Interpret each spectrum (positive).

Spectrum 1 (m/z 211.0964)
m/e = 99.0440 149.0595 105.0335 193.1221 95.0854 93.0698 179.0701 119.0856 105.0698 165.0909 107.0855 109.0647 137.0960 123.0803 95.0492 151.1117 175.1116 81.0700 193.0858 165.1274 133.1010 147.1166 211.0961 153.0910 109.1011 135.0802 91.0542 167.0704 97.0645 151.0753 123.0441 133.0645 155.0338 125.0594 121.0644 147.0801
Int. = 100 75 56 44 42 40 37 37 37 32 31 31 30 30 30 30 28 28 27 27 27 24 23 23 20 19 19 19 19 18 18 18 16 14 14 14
[M+H]+ of C11H14O4; best candidate, uncertain: 2-(2-Hydroxyethoxy)ethyl benzoate, O=C(OCCOCCO)c1ccccc1. Class: Benzene and substituted derivatives. RT = 3.3 min.
Annotated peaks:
  211.0961: C11H15O4+ precursor
  193.0858: C11H13O3+ loss of H2O
  179.0701: C10H11O3+ loss of CH4O
  167.0704: C9H11O3+ loss of C2H4O
  165.0909: C10H13O2+ loss of CH2O2
  155.0338: C7H7O4+ loss of C4H8
  153.0910: C9H13O2+ loss of C2H2O2
  151.0753: C9H11O2+ loss of C2H4O2
  149.0595: C9H9O2+ loss of C2H6O2
  147.0801: C10H11O+ loss of CH2O2 + H2O
  137.0960: C9H13O+ loss of C2H2O3
  133.1010: C10H13+ loss of CH2O4
  133.0645: C9H9O+ loss of C2H6O3
  125.0594: C7H9O2+ loss of C4H6O2
  123.0441: C7H7O2+ loss of C4H8O2
  121.0644: C8H9O+ loss of C3H6O3
  119.0856: C9H11+ loss of C2H4O4
  109.1011: C8H13+
  109.0647: C7H9O+
  107.0855: C8H11+
  105.0698: C8H9+
  105.0335: C7H5O+
  99.0440: C5H7O2+
  97.0645: C6H9O+
  95.0854: C7H11+
  95.0492: C6H7O+
  93.0698: C7H9+
  91.0542: C7H7+
  81.0700: C6H9+
Candidates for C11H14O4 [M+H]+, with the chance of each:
  0.53 2-(2-Hydroxyethoxy)ethyl benzoate, O=C(OCCOCCO)c1ccccc1
  0.47 not listed

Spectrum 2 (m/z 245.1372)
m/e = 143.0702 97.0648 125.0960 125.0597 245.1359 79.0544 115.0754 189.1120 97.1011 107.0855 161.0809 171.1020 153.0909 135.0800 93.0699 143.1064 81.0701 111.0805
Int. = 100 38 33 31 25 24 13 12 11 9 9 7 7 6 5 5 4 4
Ion formula probably C12H21O5+. Another ion of the same compound would help confirm this. RT = 3.3 min.
Annotated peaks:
  245.1359: C12H21O5+ precursor
  189.1120: C9H17O4+ loss of C3H4O
  171.1020: C9H15O3+ loss of C3H6O2
  161.0809: C7H13O4+ loss of C5H8O
  153.0909: C9H13O2+ loss of C3H8O3
  143.1064: C8H15O2+
  143.0702: C7H11O3+
  125.0597: C7H9O2+
  115.0754: C6H11O2+
  107.0855: C8H11+
  97.1011: C7H13+
  97.0648: C6H9O+
  93.0699: C7H9+
  81.0701: C6H9+
  79.0544: C6H7+

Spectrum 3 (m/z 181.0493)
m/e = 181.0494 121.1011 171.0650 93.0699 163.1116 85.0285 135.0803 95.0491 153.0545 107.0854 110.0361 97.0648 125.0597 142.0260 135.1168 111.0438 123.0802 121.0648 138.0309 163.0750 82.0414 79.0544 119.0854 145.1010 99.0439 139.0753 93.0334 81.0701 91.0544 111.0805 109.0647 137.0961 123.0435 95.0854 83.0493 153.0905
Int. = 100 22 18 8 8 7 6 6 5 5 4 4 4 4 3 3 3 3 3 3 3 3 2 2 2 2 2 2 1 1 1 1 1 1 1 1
Ion formula C9H9O4+; adduct and structure open. RT = 3.3 min

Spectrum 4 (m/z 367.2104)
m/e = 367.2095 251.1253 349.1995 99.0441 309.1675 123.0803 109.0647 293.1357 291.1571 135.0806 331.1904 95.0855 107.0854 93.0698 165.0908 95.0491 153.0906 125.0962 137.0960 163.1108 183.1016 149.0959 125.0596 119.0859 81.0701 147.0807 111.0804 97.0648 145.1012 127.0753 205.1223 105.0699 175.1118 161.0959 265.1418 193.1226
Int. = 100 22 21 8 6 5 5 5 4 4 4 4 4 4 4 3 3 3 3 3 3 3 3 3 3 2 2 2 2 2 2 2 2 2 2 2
Reads as magnesium adduct ion (MgC16H36O5Cl+). RT = 3.4 min

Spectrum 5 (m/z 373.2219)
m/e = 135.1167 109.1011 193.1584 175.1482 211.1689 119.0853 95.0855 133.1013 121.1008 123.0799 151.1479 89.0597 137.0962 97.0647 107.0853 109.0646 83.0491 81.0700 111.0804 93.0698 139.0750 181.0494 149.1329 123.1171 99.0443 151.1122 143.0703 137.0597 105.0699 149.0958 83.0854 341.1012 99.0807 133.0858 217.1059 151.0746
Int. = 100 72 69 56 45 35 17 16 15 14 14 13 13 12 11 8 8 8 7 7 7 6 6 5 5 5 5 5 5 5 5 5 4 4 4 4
Likely formula C19H32O7 ([M+H]+, ion C19H33O7+). Class: Fatty Acyls. RT = 3.1 min.
Annotated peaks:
  217.1059: C10H17O5+
  211.1689: C13H23O2+
  193.1584: C13H21O+
  181.0494: C9H9O4+
  175.1482: C13H19+
  151.1479: C11H19+
  151.1122: C10H15O+
  151.0746: C9H11O2+
  149.1329: C11H17+
  149.0958: C10H13O+
  143.0703: C7H11O3+
  139.0750: C8H11O2+
  137.0962: C9H13O+
  137.0597: C8H9O2+
  135.1167: C10H15+
  133.1013: C10H13+
  133.0858: C6H13O3+
  123.1171: C9H15+
  121.1008: C9H13+
  119.0853: C9H11+
  111.0804: C7H11O+
  109.1011: C8H13+
  109.0646: C7H9O+
  107.0853: C8H11+
  105.0699: C8H9+
  99.0807: C6H11O+
  99.0443: C5H7O2+
  97.0647: C6H9O+
  95.0855: C7H11+
  93.0698: C7H9+
  89.0597: C4H9O2+
  83.0854: C6H11+
  83.0491: C5H7O+
  81.0700: C6H9+
Candidates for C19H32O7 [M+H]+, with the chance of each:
  0.12 CC1=CC(=O)CC(C)(C)C1CCC(C)OC1OC(CO)C(O)C(O)C1O
  0.88 not listed

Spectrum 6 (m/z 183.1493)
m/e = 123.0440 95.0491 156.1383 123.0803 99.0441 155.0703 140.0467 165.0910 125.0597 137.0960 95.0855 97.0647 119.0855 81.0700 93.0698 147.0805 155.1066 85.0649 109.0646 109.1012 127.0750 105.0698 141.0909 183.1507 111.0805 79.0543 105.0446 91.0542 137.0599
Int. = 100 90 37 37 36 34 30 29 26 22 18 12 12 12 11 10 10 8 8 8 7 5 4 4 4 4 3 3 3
Likely formula C10H18N2O ([M+H]+, ion C10H19N2O+). RT = 3.3 min

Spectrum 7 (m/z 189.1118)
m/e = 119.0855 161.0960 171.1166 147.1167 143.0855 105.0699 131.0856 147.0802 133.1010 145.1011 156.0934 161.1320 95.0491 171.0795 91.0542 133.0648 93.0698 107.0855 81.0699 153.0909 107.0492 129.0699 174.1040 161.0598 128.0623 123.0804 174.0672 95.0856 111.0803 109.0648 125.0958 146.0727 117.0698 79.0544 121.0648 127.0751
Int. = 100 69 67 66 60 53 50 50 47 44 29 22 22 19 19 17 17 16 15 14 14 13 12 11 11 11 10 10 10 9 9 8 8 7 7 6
Likely formula C9H16O4 ([M+H]+, ion C9H17O4+). RT = 3.1 min

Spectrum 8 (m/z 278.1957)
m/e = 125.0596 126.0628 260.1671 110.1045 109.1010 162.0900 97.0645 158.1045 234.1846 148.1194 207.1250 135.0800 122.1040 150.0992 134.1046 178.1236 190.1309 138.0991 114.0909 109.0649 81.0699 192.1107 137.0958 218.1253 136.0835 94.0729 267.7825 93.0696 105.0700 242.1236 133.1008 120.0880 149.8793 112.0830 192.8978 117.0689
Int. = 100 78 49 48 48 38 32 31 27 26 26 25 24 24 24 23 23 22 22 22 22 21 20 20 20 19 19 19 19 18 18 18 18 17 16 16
Ion formula probably C13H28NO5+. This scan alone may not settle the call. RT = 3.4 min

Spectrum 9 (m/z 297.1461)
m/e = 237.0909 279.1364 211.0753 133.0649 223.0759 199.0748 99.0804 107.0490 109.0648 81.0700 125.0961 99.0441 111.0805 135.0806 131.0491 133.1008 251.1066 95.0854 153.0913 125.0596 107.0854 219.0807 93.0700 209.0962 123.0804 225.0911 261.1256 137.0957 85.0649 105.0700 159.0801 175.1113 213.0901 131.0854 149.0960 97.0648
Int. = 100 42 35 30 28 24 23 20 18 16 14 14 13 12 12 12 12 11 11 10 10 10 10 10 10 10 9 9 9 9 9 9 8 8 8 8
Losses from the precursor: H2O to 279.1364. By mass alone: 149.0960 C10H13O+, 133.1008 C10H13+, 131.0854 C10H11+, 125.0596 C7H9O2+, 111.0805 C7H11O+, 109.0648 C7H9O+, 107.0854 C8H11+, 107.0490 C7H7O+, 105.0700 C8H9+, 99.0804 C6H11O+, 99.0441 C5H7O2+, 97.0648 C6H9O+, 95.0854 C7H11+, 93.0700 C7H9+, 85.0649 C5H9O+, 81.0700 C6H9+. No confident formula. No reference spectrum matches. RT = 3.3 min

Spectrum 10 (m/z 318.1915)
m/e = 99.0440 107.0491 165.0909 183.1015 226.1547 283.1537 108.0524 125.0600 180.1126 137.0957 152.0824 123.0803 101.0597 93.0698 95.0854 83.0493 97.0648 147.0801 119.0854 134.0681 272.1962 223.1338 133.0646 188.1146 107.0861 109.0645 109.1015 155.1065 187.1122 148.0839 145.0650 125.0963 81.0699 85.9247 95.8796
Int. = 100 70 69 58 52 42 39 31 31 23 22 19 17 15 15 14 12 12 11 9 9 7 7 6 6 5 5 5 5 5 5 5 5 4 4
Ion formula probably C15H28NO6+. RT = 3.2 min.
Annotated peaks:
  283.1537: C15H23O5+ loss of H2O + NH3
  223.1338: C13H19O3+ loss of C2H9NO3
  187.1122: C13H15O+
  183.1015: C10H15O3+
  165.0909: C10H13O2+
  155.1065: C9H15O2+
  152.0824: C9H12O2+•
  147.0801: C10H11O+
  145.0650: C10H9O+
  137.0957: C9H13O+
  133.0646: C9H9O+
  125.0600: C7H9O2+
  119.0854: C9H11+
  109.1015: C8H13+
  109.0645: C7H9O+
  107.0861: C8H11+
  107.0491: C7H7O+
  101.0597: C5H9O2+
  99.0440: C5H7O2+
  97.0648: C6H9O+
  95.0854: C7H11+
  93.0698: C7H9+
  83.0493: C5H7O+
  81.0699: C6H9+

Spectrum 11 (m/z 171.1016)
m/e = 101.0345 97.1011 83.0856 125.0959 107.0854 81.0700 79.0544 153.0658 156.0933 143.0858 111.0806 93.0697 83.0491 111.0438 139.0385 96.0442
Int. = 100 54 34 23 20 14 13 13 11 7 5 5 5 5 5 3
Ion formula C9H15O3+; adduct and structure open. RT = 3.1 min.
Annotated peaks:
  111.0806: C7H11O+ loss of C2H4O2
  111.0438: C6H7O2+ loss of C3H8O
  107.0854: C8H11+ loss of CH2O2 + H2O
  97.1011: C7H13+ loss of C2H2O3
  93.0697: C7H9+ loss of C2H6O3
  83.0856: C6H11+ loss of C3H4O3
  83.0491: C5H7O+ loss of C4H8O2
  81.0700: C6H9+ loss of C3H6O3
  79.0544: C6H7+ loss of C3H8O3

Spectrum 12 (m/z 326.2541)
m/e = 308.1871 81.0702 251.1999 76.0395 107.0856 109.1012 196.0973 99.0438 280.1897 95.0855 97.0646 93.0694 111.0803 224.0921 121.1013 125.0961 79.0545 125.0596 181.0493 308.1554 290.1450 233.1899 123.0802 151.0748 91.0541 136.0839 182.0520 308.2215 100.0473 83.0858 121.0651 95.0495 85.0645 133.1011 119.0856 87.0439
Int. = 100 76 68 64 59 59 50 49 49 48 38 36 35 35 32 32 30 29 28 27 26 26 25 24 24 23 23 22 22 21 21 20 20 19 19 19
Ion formula probably C15H36NO6+. Another ion of the same compound would help confirm this. RT = 3.3 min.
Annotated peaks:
  151.0748: C9H11O2+
  133.1011: C10H13+
  125.0596: C7H9O2+
  121.1013: C9H13+
  121.0651: C8H9O+
  119.0856: C9H11+
  111.0803: C7H11O+
  109.1012: C8H13+
  107.0856: C8H11+
  99.0438: C5H7O2+
  97.0646: C6H9O+
  95.0855: C7H11+
  95.0495: C6H7O+
  93.0694: C7H9+
  91.0541: C7H7+
  87.0439: C4H7O2+
  85.0645: C5H9O+
  83.0858: C6H11+
  81.0702: C6H9+
  79.0545: C6H7+

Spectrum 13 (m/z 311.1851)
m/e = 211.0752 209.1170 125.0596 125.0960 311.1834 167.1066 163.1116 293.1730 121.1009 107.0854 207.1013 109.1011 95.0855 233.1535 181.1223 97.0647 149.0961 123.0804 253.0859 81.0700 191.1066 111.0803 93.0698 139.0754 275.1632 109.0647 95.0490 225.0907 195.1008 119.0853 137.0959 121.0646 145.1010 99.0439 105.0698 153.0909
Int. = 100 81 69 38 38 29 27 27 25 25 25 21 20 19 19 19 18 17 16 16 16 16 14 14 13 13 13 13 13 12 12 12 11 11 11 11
Reads as calcium adduct ion (CaC11H31N2O5+). RT = 3.2 min

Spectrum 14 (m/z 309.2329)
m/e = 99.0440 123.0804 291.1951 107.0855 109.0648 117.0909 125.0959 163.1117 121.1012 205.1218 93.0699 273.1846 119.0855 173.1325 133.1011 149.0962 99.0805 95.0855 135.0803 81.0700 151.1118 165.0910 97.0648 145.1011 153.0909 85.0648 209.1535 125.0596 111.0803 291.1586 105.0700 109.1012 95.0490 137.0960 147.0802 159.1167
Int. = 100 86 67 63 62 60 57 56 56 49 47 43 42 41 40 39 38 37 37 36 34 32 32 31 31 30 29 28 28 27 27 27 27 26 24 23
By mass alone: 173.1325 C13H17+, 159.1167 C12H15+, 145.1011 C11H13+, 133.1011 C10H13+, 121.1012 C9H13+, 119.0855 C9H11+, 109.1012 C8H13+, 109.0648 C7H9O+, 107.0855 C8H11+, 105.0700 C8H9+, 99.0805 C6H11O+, 99.0440 C5H7O2+, 97.0648 C6H9O+, 95.0855 C7H11+, 93.0699 C7H9+, 85.0648 C5H9O+, 81.0700 C6H9+. No confident formula. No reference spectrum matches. RT = 3.3 min

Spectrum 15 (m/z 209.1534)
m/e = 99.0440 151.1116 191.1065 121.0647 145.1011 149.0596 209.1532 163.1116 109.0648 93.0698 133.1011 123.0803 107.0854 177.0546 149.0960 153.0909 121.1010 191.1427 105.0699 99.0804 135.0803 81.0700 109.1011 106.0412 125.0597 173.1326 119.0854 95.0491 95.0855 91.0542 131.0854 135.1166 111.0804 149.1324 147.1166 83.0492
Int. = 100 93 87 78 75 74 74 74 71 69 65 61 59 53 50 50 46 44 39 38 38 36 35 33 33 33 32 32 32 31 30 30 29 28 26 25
Likely formula C13H20O2 ([M+H]+, ion C13H21O2+). RT = 3.4 min.
Annotated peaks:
  209.1532: C13H21O2+ precursor
  191.1427: C13H19O+ loss of H2O
  173.1326: C13H17+ loss of 2 H2O
  163.1116: C11H15O+ loss of C2H6O
  153.0909: C9H13O2+ loss of C4H8
  151.1116: C10H15O+ loss of C3H6O
  149.1324: C11H17+ loss of C2H4O2
  149.0960: C10H13O+ loss of C3H8O
  147.1166: C11H15+ loss of C2H6O2
  145.1011: C11H13+ loss of C2H8O2
  135.1166: C10H15+ loss of C3H6O2
  133.1011: C10H13+ loss of C3H8O2
  131.0854: C10H11+ loss of C3H10O2
  125.0597: C7H9O2+ loss of C6H12
  121.1010: C9H13+ loss of C4H8O2
  121.0647: C8H9O+ loss of C5H12O
  119.0854: C9H11+ loss of C4H10O2
  111.0804: C7H11O+ loss of C6H10O
  109.1011: C8H13+
  109.0648: C7H9O+
  107.0854: C8H11+
  106.0412: C7H6O+•
  105.0699: C8H9+
  99.0804: C6H11O+
  99.0440: C5H7O2+
  95.0855: C7H11+
  95.0491: C6H7O+
  93.0698: C7H9+
  91.0542: C7H7+
  83.0492: C5H7O+
  81.0700: C6H9+

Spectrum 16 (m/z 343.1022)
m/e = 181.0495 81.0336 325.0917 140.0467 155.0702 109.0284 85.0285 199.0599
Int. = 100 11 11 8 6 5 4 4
Tentatively COc1cc(C(=O)OCC2OC(O)C(O)C(O)C2O)cc(OC)c1O or a related isomer (C15H20O10, [M+H-H2O]+). Class: Tannins. RT = 3.3 min.
Annotated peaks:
  325.0917: C15H17O8+ loss of H2O
  181.0495: C9H9O4+
  155.0702: C8H11O3+
  109.0284: C6H5O2+
  85.0285: C4H5O2+
  81.0336: C5H5O+
Candidates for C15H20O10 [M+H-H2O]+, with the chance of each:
  0.59 COc1cc(C(=O)OCC2OC(O)C(O)C(O)C2O)cc(OC)c1O
  0.05 Benzoic acid + 1O, 2MeO, O-Hex, COc1cc(C(=O)OC2OC(CO)C(O)C(O)C2O)cc(OC)c1O
  0.36 not listed

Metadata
Species named by the depositors: Homo sapiens
Acquired on: Q Exactive
Sample: setting: house; extract: ethanol; material: surface swab
Title: Homechem LCMS data
